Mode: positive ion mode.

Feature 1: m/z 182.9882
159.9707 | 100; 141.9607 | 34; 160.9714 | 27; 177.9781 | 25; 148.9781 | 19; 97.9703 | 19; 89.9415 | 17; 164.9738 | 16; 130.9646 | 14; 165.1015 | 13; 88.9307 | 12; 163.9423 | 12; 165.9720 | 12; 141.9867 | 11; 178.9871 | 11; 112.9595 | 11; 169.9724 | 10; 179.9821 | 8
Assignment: Likely inorganic or metal-containing ion. A better scan would help confirm this. Estimated probability 0.68. tR 91 s.

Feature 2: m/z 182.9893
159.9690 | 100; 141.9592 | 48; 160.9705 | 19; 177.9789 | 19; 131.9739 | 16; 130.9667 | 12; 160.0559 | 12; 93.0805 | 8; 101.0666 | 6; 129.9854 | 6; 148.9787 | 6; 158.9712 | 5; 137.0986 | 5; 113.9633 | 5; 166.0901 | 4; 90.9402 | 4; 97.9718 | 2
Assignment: Likely inorganic or metal-containing ion. Estimated probability 0.80. tR 96 s.

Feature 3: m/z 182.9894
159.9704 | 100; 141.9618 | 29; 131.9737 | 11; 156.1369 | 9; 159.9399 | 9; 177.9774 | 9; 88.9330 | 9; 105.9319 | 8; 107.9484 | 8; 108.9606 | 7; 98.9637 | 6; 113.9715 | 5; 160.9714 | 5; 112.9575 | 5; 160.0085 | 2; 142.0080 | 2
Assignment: Likely inorganic or metal-containing ion. Estimated probability 0.80. tR 98 s.

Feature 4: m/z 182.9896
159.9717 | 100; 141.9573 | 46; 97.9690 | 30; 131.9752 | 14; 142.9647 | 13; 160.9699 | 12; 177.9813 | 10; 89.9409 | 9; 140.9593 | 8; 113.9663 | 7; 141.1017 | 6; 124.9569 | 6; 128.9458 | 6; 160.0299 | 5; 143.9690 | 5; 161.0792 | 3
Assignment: Likely inorganic or metal-containing ion. Estimated probability 0.80. tR 101 s.

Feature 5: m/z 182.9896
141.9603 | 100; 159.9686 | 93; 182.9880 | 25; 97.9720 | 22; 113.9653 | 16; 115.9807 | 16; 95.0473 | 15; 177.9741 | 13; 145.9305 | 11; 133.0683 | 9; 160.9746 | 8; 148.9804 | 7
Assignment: Likely inorganic or metal-containing ion. Estimated probability 0.80. tR 103 s.

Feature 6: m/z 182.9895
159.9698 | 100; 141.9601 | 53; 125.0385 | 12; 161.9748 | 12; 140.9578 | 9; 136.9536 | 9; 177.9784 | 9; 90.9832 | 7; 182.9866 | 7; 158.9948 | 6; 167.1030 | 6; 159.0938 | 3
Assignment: Tentative composition C9H4NaOS+. A better scan would help confirm this. Some main peaks are unassigned, so the spectrum may be mixed. tR 105 s.

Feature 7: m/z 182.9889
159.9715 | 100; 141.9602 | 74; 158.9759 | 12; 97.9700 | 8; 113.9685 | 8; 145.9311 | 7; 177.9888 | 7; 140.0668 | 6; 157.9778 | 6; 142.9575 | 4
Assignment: Likely inorganic or metal-containing ion. Estimated probability 0.80. tR 107 s.

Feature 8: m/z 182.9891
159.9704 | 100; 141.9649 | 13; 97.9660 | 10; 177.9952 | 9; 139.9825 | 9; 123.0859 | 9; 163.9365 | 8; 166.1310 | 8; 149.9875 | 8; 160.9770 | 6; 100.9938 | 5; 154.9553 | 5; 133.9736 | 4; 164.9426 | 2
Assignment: Likely inorganic or metal-containing ion. Estimated probability 0.80. tR 108 s.

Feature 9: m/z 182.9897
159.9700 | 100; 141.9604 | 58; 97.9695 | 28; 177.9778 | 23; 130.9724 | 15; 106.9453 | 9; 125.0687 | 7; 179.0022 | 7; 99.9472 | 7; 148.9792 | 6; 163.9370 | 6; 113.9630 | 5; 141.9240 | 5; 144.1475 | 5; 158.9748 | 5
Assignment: Likely inorganic or metal-containing ion. Estimated probability 0.80. tR 111 s.

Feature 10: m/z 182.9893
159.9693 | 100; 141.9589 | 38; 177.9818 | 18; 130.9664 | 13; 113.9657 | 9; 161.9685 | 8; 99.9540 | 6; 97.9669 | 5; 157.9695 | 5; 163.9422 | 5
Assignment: Likely inorganic or metal-containing ion. Estimated probability 0.80. tR 112 s.

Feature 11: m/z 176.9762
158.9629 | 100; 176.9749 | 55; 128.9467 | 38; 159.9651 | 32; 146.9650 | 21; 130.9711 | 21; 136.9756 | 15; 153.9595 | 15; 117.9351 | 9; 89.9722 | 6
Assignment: Likely inorganic or metal-containing ion. Estimated probability 0.80. tR 113 s.

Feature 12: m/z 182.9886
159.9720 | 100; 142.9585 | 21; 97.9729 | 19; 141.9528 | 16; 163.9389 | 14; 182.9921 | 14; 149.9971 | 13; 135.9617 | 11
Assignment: Tentative composition C9H4NaOS+. Some main peaks are unassigned, so the spectrum may be mixed. tR 116 s.

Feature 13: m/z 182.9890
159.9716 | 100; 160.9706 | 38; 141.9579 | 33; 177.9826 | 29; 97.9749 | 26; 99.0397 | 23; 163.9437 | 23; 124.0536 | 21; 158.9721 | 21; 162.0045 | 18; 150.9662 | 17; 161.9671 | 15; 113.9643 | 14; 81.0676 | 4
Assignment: Tentative composition C9H4NaOS+. A better scan would help confirm this. Some main peaks are unassigned, so the spectrum may be mixed. tR 119 s.

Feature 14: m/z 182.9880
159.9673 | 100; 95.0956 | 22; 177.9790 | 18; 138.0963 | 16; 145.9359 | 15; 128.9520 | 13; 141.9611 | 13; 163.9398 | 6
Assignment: Likely inorganic or metal-containing ion. Estimated probability 0.80. tR 120 s.

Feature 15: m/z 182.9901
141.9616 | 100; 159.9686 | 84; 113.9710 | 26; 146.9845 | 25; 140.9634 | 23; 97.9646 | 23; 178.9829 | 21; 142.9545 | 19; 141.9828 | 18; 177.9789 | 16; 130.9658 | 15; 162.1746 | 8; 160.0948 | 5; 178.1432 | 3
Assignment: Tentative composition C9H4NaOS+. A better scan would help confirm this. Some main peaks are unassigned, so the spectrum may be mixed. tR 127 s.

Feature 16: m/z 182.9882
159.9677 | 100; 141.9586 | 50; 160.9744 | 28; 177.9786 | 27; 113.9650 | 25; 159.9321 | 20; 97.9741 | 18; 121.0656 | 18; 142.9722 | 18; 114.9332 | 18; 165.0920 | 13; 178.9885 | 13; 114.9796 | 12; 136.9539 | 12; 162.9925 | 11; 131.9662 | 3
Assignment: Likely inorganic or metal-containing ion. A better scan would help confirm this. Estimated probability 0.78. tR 128 s.

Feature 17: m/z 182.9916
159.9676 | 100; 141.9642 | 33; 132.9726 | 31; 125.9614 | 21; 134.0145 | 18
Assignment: Likely inorganic or metal-containing ion. A better scan would help confirm this. Estimated probability 0.76. tR 130 s.

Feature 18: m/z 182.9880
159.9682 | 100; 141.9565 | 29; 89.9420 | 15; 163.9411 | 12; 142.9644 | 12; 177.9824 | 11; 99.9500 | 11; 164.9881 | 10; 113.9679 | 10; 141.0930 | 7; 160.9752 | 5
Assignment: Likely inorganic or metal-containing ion. Estimated probability 0.80. tR 131 s.

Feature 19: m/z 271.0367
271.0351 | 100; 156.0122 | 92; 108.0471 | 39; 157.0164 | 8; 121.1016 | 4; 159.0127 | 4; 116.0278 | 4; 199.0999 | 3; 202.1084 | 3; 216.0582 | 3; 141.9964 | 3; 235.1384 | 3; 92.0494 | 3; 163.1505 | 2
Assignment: Likely sulfamethizole, Cc1nnc(NS(=O)(=O)c2ccc(N)cc2)s1 (C9H10N4O2S2, [M+H]+). Estimated probability 0.70. tR 137 s.
Structure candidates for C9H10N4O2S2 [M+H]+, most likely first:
sulfamethizole, Cc1nnc(NS(=O)(=O)c2ccc(N)cc2)s1 (0.70)
not listed (0.30)
Peaks:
156.0122 C6H6NO2S+ from *S(=O)(=O)c1ccc(N)cc1
271.0351 precursor

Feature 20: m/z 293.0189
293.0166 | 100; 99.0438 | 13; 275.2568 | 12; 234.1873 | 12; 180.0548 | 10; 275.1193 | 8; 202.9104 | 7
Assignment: Tentative composition C9H10N4NaO2S2+. This ion alone may not settle the call. tR 140 s.

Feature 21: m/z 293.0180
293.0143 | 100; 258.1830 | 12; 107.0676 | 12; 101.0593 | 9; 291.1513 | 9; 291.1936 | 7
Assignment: The ion is C9H10N4NaO2S2+. This ion alone may not settle the call. tR 142 s.

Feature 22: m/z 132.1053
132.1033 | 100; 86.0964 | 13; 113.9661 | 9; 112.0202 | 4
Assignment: Ion C6H14NO2+, likely [M+H]+ of C6H13NO2; structure open. tR 152 s.

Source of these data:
Organism: Homo sapiens
MS platform: maXis
Preparation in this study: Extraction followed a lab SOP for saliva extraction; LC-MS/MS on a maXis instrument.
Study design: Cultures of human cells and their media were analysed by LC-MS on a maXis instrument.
Sample: method: maXis; material: cell culture
Data set: Human cell cultures
Keywords: cell cultures, media
